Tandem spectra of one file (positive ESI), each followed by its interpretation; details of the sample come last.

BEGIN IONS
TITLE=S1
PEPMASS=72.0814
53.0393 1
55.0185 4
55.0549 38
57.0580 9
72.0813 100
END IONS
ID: Ion formula C4H10N+; adduct and structure open. Confidence 1.00. Retention time: 77 s.
Annotated peaks: 55.0549: C4H7+ loss of NH3; 72.0813: precursor

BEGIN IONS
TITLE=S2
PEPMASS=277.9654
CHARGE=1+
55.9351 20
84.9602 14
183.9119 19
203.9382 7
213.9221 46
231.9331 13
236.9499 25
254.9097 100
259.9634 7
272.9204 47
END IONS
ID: Likely inorganic or metal-containing ion. Confidence 0.80. Retention time: 175 s.

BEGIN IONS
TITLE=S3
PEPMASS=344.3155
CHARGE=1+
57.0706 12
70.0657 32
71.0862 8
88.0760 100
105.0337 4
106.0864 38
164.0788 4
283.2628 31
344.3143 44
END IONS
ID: [M+H]+ of C20H41NO3; a weak lead is N,N-bis(2-hydroxyethyl)hexadecanamide, CCCCCCCCCCCCCCCC(=O)N(CCO)CCO or something close to it. Class: Fatty Acyls. Confidence 0.64. Retention time: 402 s.
Possible structures for C20H41NO3 [M+H]+ (probability): N,N-bis(2-hydroxyethyl)hexadecanamide, CCCCCCCCCCCCCCCC(=O)N(CCO)CCO (0.64); 2-(2-hydroxyethylamino)ethyl hexadecanoate, CCCCCCCCCCCCCCCC(=O)OCCNCCO (in silico) (0.04); other (0.32)
Annotated peaks: 57.0706: C4H9+; 70.0657: C4H8N+; 71.0862: C5H11+; 88.0760: C4H10NO+; 106.0864: C4H12NO2+; 283.2628: C18H35O2+ loss of C2H7NO; 344.3143: precursor

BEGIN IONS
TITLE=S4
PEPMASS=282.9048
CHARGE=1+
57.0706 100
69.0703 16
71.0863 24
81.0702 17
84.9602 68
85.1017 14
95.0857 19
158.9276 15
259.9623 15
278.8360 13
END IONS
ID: By mass alone: 81.0702 C6H9+, 71.0863 C5H11+, 69.0703 C5H9+, 57.0706 C4H9+. Formula: undetermined. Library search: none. Retention time: 405 s.

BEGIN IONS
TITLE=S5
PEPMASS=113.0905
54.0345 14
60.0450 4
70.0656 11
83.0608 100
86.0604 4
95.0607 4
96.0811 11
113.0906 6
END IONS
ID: Ion formula probably C5H10N3+. The selected precursor is its M+1 isotope peak. Confidence 0.66. Retention time: 630 s.

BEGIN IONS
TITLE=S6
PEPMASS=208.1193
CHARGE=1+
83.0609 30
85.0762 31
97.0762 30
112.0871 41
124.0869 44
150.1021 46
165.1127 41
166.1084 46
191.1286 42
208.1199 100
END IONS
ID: Ion formula probably C9H14N5O+. This ion alone may not settle the call. Confidence 0.90. Retention time: 641 s.
Annotated peaks: 83.0609: C4H7N2+ loss of C5H7N3O; 85.0762: C4H9N2+ loss of C5H5N3O; 97.0762: C5H9N2+ loss of C4H5N3O; 112.0871: C5H10N3+ loss of C4H4N2O; 124.0869: C6H10N3+ loss of C3H4N2O; 150.1021: C8H12N3+ loss of CH2N2O; 165.1127: C8H13N4+ loss of HNCO; 166.1084: C7H12N5+ loss of C2H2O; 208.1199: precursor

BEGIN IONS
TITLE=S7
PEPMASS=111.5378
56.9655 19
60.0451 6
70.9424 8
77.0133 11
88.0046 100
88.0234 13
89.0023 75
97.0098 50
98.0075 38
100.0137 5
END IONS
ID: Formula: undetermined. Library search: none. Retention time: 737 s.

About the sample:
MS platform: Q Exactive Plus
Setting: city: Norman
State: OK
Material: backyard soil
Extract: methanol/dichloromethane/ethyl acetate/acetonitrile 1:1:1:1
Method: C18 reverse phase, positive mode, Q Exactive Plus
Data set: Universtiy of Oklahoma USA soils 2019
MassIVE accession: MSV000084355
